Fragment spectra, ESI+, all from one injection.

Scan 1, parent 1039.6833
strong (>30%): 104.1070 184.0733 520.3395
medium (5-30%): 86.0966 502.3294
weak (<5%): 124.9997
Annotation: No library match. Formula: undetermined. Low-mass fragments fit 104.1070 C5H14NO+, 86.0966 C5H12N+. Eluted at 5.1 min.

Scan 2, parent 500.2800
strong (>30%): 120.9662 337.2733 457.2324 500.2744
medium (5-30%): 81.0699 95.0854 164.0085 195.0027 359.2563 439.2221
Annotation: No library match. Formula: undetermined. Low-mass fragments fit 95.0854 C7H11+, 81.0699 C6H9+. Eluted at 5.0 min.

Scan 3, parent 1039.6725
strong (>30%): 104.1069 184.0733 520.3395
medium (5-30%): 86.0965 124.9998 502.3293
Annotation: Best ion formula, uncertain: C52H101N2O14P2+. Eluted at 5.0 min.
Peak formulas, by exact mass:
m/z 184.0733 C5H15NO4P+
m/z 124.9998 C2H6O4P+
m/z 104.1069 C5H14NO+
m/z 86.0965 C5H12N+

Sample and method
Sample origin: Zea mays, Bacillus subtilis
Mass spectrometer: Q-Exactive
Preparation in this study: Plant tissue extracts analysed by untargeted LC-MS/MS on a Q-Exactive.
Material: seed
Time: time point T2
Study: Corn Time Laps II
Repository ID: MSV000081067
